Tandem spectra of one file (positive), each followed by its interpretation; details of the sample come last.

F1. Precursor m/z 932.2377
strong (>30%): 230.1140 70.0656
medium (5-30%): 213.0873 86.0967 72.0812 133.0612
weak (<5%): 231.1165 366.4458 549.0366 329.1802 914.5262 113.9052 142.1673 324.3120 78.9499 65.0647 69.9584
Low-mass fragments fit 86.0967 C5H12N+, 72.0812 C4H10N+, 70.0656 C4H8N+. Formula: undetermined. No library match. Elutes at 5.8 min.

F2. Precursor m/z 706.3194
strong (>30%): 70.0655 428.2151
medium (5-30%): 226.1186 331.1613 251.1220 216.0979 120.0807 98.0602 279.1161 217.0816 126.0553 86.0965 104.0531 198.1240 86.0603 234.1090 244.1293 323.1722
Low-mass fragments fit 126.0553 C6H8NO2+, 120.0807 C8H10N+, 98.0602 C5H8NO+, 86.0965 C5H12N+, 86.0603 C4H8NO+, 70.0655 C4H8N+. Formula: undetermined. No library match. Elutes at 4.2 min.

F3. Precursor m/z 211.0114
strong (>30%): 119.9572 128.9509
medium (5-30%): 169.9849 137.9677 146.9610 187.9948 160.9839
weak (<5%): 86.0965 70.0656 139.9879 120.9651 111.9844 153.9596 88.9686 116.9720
Likely inorganic or metal-containing ion. Confidence 0.80. Elutes at 14.0 min.

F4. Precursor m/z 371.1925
strong (>30%): 84.0446 [C4H6NO+] 129.0660 [C5H9N2O2+] 86.0966 [C5H12N+] 240.0981 [C10H14N3O4+] 132.1021 [C6H14NO2+]
medium (5-30%): 212.1031 [C9H14N3O3+] 70.0656 [C4H8N+] 243.1340 [C11H19N2O4+] 197.1286 [C10H17N2O2+] 195.0766 [C9H11N2O3+] 223.0714 [C10H11N2O4+] 72.0812 [C4H10N+] 129.1022 [C6H13N2O+]
weak (<5%): 354.1681 308.1613 [C15H22N3O4+ loss of CH5NO2] 167.0815 [C8H11N2O2+] 101.0711 110.0717
C16H27N4O6+; most likely C16H26N4O6 as [M+H]+. No structure assigned. Confidence 0.82. Elutes at 3.7 min.
Possible structures for C16H26N4O6 [M+H]+ (probability): 0.09 CC(C)CC(NC(=O)C(CCC(N)=O)NC(=O)C1CCC(=O)N1)C(=O)O (in silico); 0.03 CCC(C)C(NC(=O)C(CCC(N)=O)NC(=O)C1CCC(=O)N1)C(=O)O (in silico); 0.88 not listed

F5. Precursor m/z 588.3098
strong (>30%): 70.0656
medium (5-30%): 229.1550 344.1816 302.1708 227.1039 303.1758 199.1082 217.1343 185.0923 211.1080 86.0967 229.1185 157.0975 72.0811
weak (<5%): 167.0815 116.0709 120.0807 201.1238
Low-mass fragments fit 157.0975 C7H13N2O2+, 86.0967 C5H12N+, 72.0811 C4H10N+, 70.0656 C4H8N+. Formula: undetermined. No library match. Elutes at 4.9 min.

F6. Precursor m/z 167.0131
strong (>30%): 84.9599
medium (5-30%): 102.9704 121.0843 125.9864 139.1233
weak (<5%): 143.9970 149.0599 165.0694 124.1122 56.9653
Likely inorganic or metal-containing ion. Confidence 0.80. Elutes at 7.7 min.

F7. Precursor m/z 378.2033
strong (>30%): 116.0707 [C5H10NO2+] 136.0759 [C8H10NO+] 235.1444 [C13H19N2O2+]
medium (5-30%): 70.0655 [C4H8N+] 72.0812 [C4H10N+] 263.1394 [C14H19N2O3+] 169.1336 [C9H17N2O+] 86.0966 [C5H12N+]
weak (<5%): 197.1291 190.1230
[M+H]+ of C19H27N3O5; a weak lead is Tyr-Val-Pro, CC(C)C(NC(=O)C(N)Cc1ccc(O)cc1)C(=O)N1CCCC1C(=O)O or something close to it. Likely class: Carboxylic acids and derivatives. Confidence 0.52. Elutes at 1.5 min.
Possible structures for C19H27N3O5 [M+H]+ (probability): 0.27 Val-Tyr-Pro, CC(C)C(N)C(=O)NC(Cc1ccc(O)cc1)C(=O)N1CCCC1C(=O)O; 0.20 Tyr-Val-Pro, CC(C)C(NC(=O)C(N)Cc1ccc(O)cc1)C(=O)N1CCCC1C(=O)O; 0.53 not listed

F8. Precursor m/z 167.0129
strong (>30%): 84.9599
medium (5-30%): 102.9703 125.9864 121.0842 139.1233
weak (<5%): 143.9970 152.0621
Likely inorganic or metal-containing ion. Confidence 0.80. Elutes at 7.0 min.

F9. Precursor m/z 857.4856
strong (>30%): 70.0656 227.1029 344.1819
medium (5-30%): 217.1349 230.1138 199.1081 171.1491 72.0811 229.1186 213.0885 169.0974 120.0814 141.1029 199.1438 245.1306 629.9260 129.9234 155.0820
Low-mass fragments fit 171.1491 C9H19N2O+, 169.0974 C8H13N2O2+, 155.0820 C7H11N2O2+, 141.1029 C7H13N2O+, 120.0814 C8H10N+, 72.0811 C4H10N+, 70.0656 C4H8N+. Formula: undetermined. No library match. Elutes at 5.7 min.

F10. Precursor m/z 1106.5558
strong (>30%): 70.0655 [C4H8N+] 86.0966 [C5H12N+] 233.1288 [C13H17N2O2+] 169.1339 [C9H17N2O+]
medium (5-30%): 215.1394 [C10H19N2O3+] 261.1231 [C14H17N2O3+] 120.0807 [C8H10N+] 230.0783 136.0759 [C8H10NO+] 116.0710 [C5H10NO2+] 84.0446 [C4H6NO+] 233.1653 [C14H21N2O+] 212.0667 [C8H10N3O4+] 188.1439 [C13H18N+] 231.1126 [C13H15N2O2+] 101.0710 [C4H9N2O+] 70.0293 [C3H4NO+] 229.1542 [C11H21N2O3+]
Ion formula probably C53H76N11O15+. This scan alone may not settle the call. Confidence 0.70. Elutes at 6.0 min.

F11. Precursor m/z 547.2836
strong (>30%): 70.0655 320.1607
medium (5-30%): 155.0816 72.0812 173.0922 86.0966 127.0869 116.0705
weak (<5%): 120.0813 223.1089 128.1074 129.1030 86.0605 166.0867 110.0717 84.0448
Low-mass fragments fit 173.0922 C7H13N2O3+, 155.0816 C7H11N2O2+, 127.0869 C6H11N2O+, 116.0705 C5H10NO2+, 86.0966 C5H12N+, 72.0812 C4H10N+, 70.0655 C4H8N+. Tentative formulas, best first: C29H43N2O6S+ (score 0.11, explains 89%). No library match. Elutes at 4.6 min.

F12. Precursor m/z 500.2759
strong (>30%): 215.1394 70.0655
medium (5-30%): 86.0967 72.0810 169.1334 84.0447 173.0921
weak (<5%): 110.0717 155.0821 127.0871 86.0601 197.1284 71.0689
Low-mass fragments fit 173.0921 C7H13N2O3+, 169.1334 C9H17N2O+, 86.0967 C5H12N+, 84.0447 C4H6NO+, 72.0810 C4H10N+, 70.0655 C4H8N+. Tentative formulas, best first: C27H38N3O6+ (score 0.37, explains 87%). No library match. Elutes at 3.3 min.

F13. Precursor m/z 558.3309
strong (>30%): 360.1923 [C19H26N3O4+] 70.0655 [C4H8N+] 263.1394 [C14H19N2O3+]
medium (5-30%): 72.0812 [C4H10N+] 126.0552 [C6H8NO2+] 98.0602 [C5H8NO+] 171.1494 [C9H19N2O+] 195.1128 [C10H15N2O2+] 199.1444 [C10H19N2O2+]
weak (<5%): 120.0809 166.0863 167.1182 86.0966
[M+H]+ of C29H43N5O6; probably CC(C)C(N)C(=O)NC(C(=O)N1CCCC1C(=O)N1CCCC1C(=O)NC(Cc1ccccc1)C(=O)O)C(C)C or a near isomer. Likely class: Polypeptides. Confidence 0.77. Elutes at 4.9 min.
Possible structures for C29H43N5O6 [M+H]+ (probability): 0.77 CC(C)C(N)C(=O)NC(C(=O)N1CCCC1C(=O)N1CCCC1C(=O)NC(Cc1ccccc1)C(=O)O)C(C)C; 0.23 not listed

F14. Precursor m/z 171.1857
strong (>30%): 100.1122 [C6H14N+ loss of C4H9N] 142.1466
medium (5-30%): 171.1858 [C10H23N2+ precursor] 72.0812 [C4H10N+ loss of C6H13N] 113.1075 [C6H13N2+ loss of C4H10] 130.0081 130.0501 84.0447 86.0967 [C5H12N+ loss of C5H11N] 97.0077 148.0185
weak (<5%): 128.1432 120.0238
C10H23N2+; most likely C10H22N2 as [M+H]+. No structure assigned. Confidence 0.73. Elutes at 7.4 min.

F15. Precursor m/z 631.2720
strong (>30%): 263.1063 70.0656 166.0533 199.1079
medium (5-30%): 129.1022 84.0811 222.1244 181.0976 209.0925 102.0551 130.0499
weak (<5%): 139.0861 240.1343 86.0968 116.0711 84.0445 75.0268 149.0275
Low-mass fragments fit 130.0499 C5H8NO3+, 129.1022 C6H13N2O+, 102.0551 C4H8NO2+, 84.0811 C5H10N+, 70.0656 C4H8N+. Formula: undetermined. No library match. Elutes at 1.0 min.

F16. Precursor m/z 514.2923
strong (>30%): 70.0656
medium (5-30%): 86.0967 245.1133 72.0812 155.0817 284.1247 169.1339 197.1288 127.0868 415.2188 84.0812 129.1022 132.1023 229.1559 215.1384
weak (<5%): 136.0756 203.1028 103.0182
Low-mass fragments fit 169.1339 C9H17N2O+, 155.0817 C7H11N2O2+, 132.1023 C6H14NO2+, 129.1022 C6H13N2O+, 127.0868 C6H11N2O+, 86.0967 C5H12N+, 84.0812 C5H10N+, 72.0812 C4H10N+, 70.0656 C4H8N+. Tentative formulas, best first: C28H40N3O6+ (score 0.47, explains 86%). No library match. Elutes at 3.4 min.

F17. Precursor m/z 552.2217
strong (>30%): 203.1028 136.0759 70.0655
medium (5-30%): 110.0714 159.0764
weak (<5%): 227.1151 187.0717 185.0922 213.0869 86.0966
Low-mass fragments fit 159.0764 C6H11N2O3+, 136.0759 C8H10NO+, 110.0714 C5H8N3+, 70.0655 C4H8N+. Formula: undetermined. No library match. Elutes at 1.3 min.

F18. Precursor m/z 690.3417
strong (>30%): 70.0656 [C4H8N+]
medium (5-30%): 120.0808 [C8H10N+] 86.0967 [C5H12N+] 72.0811 [C4H10N+] 319.1757 349.1490 110.0714 [C5H8N3+] 252.0951 84.0445 [C4H6NO+] 101.0710 [C4H9N2O+] 575.3131 462.2320 115.0864 [C5H11N2O+] 84.0811 [C5H10N+] 229.1562 [C14H22NaO+] 685.6357 136.0760 [C8H10NO+] 244.1277
C30H49N7NaO10+; most likely C30H49N7O10 as [M+Na]+. No structure assigned. This ion alone may not settle the call. Confidence 0.88. Elutes at 4.9 min.

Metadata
Acquired on: Q Exactive
Preparation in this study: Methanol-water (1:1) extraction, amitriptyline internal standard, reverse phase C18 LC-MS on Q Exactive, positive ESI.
Setting: anaerobic
Time: 12 h
Run type: medium control
Treatment: phloretin
Extract: methanol-water (1:1)
Method: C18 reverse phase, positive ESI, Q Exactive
Medium: diluted BHI
Project: Bacteroides thetaiotaomicron
